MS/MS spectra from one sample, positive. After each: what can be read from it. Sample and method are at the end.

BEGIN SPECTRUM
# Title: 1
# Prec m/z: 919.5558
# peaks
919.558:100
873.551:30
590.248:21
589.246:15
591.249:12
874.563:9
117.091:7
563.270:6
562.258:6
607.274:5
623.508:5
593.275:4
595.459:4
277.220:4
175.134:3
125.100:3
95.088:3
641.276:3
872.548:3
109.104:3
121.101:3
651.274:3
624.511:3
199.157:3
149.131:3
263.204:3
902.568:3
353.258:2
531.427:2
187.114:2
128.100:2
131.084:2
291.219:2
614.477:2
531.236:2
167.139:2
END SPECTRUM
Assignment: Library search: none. No formula scored well. RT = 19.2 min

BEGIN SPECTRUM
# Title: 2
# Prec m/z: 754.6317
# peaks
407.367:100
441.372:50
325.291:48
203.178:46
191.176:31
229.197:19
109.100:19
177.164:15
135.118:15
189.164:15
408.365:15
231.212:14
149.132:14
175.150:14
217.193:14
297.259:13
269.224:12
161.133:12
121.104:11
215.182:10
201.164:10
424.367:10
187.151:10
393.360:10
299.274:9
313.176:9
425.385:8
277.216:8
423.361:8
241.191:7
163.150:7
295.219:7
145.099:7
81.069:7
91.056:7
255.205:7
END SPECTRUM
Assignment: Best ion formula, uncertain: C48H84NO5+. Another ion of the same compound would help confirm this. RT = 19.2 min

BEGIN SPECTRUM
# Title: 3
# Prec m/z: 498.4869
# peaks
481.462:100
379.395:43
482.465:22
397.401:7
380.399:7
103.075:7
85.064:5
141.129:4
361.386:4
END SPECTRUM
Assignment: Ion formula C31H64NO3+; adduct and structure open. A better scan would help confirm this. RT = 19.2 min

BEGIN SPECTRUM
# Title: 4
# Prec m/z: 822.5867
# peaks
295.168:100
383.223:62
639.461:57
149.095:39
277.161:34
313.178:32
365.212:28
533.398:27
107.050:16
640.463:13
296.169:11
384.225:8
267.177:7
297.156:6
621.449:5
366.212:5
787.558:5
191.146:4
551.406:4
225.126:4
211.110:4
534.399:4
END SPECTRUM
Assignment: Best ion formula, uncertain: C50H80NO8+. RT = 19.2 min.
Peaks: 149.095 C10H13O+; 211.110 C15H15O+; 225.126 C16H17O+; 295.168 C20H23O2+; 313.178 C20H25O3+; 365.212 C27H27N+•; 366.212 C16H32NO8+; 383.223 C27H29NO+•; 533.398 C36H53O3+; 551.406 C36H55O4+; 621.449 C40H61O5+; 639.461 C40H63O6+

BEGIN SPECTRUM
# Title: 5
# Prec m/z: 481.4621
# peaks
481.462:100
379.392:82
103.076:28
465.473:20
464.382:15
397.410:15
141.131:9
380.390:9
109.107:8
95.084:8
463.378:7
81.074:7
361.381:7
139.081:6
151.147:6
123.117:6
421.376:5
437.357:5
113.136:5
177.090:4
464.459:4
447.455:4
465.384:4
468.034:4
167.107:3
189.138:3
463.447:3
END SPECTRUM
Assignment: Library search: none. No formula scored well. Low-mass fragments fit 151.147 C11H19+, 123.117 C9H15+. RT = 19.2 min

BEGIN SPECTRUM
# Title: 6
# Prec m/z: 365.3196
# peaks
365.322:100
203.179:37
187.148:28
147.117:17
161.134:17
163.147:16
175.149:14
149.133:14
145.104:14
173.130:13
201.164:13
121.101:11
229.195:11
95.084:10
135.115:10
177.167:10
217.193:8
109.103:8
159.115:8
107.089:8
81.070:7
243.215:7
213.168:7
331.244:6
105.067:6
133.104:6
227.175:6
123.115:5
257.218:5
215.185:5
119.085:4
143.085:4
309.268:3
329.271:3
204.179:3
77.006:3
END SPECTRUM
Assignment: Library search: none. No formula scored well. Low-mass fragments fit 163.147 C12H19+, 159.115 C12H15+, 143.085 C11H11+, 135.115 C10H15+, 119.085 C9H11+. RT = 19.2 min

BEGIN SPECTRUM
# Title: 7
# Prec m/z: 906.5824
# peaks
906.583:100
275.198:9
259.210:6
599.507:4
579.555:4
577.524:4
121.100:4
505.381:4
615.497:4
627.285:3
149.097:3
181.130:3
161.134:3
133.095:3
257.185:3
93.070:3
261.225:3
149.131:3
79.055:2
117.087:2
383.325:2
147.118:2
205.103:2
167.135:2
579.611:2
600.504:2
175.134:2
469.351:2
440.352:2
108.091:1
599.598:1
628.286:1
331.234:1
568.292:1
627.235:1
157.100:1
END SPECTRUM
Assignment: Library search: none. No formula scored well. Low-mass fragments fit 157.100 C12H13+, 149.131 C11H17+. RT = 19.3 min

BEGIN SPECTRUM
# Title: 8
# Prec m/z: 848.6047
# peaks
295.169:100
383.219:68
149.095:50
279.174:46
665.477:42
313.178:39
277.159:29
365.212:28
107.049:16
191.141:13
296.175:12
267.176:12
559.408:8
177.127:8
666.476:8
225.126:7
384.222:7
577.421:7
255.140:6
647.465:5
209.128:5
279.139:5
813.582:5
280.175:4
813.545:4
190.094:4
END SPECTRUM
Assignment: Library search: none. No formula scored well. Low-mass fragments fit 149.095 C10H13O+, 107.049 C7H7O+. RT = 19.3 min

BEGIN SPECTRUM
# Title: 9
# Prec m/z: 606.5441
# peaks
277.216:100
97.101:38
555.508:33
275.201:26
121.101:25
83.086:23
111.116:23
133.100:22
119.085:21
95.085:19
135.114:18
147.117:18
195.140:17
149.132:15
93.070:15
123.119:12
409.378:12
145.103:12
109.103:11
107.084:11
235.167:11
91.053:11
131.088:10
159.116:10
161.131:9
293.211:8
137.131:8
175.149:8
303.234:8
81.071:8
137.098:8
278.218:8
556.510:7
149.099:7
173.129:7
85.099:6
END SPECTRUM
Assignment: Ion C38H72NO4+, likely [M+NH4]+ of C38H68O4; structure open. RT = 19.4 min.
Peaks: 83.086 C6H11+; 91.053 C7H7+; 93.070 C7H9+; 95.085 C7H11+; 97.101 C7H13+; 111.116 C8H15+; 119.085 C9H11+; 137.131 C10H17+; 149.132 C11H17+; 159.116 C12H15+; 277.216 C18H29O2+; 293.211 C18H29O3+

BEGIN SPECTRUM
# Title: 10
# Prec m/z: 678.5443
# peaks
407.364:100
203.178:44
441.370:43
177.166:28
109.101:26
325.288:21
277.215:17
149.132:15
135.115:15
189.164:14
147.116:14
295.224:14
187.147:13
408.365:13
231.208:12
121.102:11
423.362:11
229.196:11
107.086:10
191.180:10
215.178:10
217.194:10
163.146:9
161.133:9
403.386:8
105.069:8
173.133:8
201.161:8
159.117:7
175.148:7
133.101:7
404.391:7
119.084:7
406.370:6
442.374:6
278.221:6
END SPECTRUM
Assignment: Ion C44H72NO4+, likely [M+NH4]+ of C44H68O4; structure open. RT = 19.4 min.
Peaks: 105.069 C8H9+; 107.086 C8H11+; 109.101 C8H13+; 119.084 C9H11+; 135.115 C10H15+; 147.116 C11H15+; 149.132 C11H17+; 159.117 C12H15+; 175.148 C13H19+; 187.147 C14H19+; 189.164 C14H21+; 203.178 C15H23+; 215.178 C16H23+; 217.194 C16H25+; 231.208 C17H27+; 277.215 C18H29O2+; 295.224 C18H31O3+; 325.288 C24H37+; 407.364 C30H47+; 441.370 C30H49O2+

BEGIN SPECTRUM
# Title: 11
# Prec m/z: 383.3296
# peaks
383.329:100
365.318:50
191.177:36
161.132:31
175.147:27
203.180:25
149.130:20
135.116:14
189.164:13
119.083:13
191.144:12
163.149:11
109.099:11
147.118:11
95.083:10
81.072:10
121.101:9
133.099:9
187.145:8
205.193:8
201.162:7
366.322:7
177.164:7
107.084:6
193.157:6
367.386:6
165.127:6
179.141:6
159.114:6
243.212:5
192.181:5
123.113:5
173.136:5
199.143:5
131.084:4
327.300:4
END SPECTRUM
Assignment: Best ion formula, uncertain: C27H43O+. A better scan would help confirm this. RT = 19.4 min

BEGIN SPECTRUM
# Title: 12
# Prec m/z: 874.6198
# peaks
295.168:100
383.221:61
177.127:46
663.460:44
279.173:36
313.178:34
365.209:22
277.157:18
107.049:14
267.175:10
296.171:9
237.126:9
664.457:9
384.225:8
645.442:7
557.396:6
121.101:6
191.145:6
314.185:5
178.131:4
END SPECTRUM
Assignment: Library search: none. No formula scored well. Low-mass fragments fit 107.049 C7H7O+. RT = 19.4 min

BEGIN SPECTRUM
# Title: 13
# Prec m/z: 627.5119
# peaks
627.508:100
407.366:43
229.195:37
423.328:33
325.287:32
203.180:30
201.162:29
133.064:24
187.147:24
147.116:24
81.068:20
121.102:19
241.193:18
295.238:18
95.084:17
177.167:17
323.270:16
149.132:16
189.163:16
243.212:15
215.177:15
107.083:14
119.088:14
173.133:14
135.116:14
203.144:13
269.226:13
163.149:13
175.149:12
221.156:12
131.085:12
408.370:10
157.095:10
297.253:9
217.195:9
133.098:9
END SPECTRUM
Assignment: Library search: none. No formula scored well. Low-mass fragments fit 149.132 C11H17+, 147.116 C11H15+, 135.116 C10H15+, 131.085 C10H11+, 95.084 C7H11+. RT = 19.5 min

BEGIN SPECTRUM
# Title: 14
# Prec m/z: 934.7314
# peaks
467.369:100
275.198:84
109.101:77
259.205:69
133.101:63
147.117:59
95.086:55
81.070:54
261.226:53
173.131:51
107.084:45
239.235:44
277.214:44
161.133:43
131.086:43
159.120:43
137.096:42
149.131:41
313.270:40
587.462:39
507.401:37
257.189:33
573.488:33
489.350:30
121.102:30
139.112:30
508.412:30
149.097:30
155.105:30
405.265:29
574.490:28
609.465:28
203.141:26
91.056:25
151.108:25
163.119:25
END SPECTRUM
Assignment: Best ion formula, uncertain: C55H100NO10+. RT = 19.5 min.
Peaks: 81.070 C6H9+; 109.101 C8H13+; 137.096 C9H13O+; 149.131 C11H17+; 155.105 C9H15O2+; 173.131 C13H17+; 203.141 C14H19O+; 239.235 C16H31O+; 257.189 C18H25O+; 259.205 C18H27O+; 275.198 C18H27O2+; 277.214 C18H29O2+; 405.265 C27H35NO2+•; 467.369 C28H51O5+; 489.350 C37H45+; 507.401 C31H55O5+; 508.412 C34H54NO2+; 574.490 C37H66O4+•; 587.462 C37H63O5+

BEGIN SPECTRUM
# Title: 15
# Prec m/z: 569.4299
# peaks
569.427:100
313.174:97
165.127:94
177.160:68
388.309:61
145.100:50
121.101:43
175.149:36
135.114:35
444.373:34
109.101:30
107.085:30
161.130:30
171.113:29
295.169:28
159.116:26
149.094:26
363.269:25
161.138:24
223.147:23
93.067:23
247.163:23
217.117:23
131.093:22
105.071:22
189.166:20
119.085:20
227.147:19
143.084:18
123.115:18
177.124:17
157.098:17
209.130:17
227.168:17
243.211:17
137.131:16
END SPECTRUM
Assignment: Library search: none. No formula scored well. Low-mass fragments fit 165.127 C11H17O+, 159.116 C12H15+, 145.100 C11H13+, 143.084 C11H11+, 119.085 C9H11+, 109.101 C8H13+, 107.085 C8H11+. RT = 19.6 min

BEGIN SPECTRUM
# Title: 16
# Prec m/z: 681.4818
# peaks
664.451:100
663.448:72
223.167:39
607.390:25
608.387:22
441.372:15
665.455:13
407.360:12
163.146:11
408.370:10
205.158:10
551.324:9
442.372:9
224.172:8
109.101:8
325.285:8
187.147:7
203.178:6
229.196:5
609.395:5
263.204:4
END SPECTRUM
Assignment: Best ion formula, uncertain: C42H67NO4P+. What was isolated is the M+1 isotope of that ion. RT = 19.6 min

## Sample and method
Source: Euphorbia amygdaloides
Instrument: Maxis II q-TOF
Study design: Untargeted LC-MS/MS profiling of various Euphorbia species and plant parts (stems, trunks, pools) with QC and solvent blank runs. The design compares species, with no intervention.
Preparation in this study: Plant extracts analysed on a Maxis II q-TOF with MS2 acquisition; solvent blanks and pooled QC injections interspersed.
Title: Various plant parts
Tags: Euphorbia, LC-MS
Accession: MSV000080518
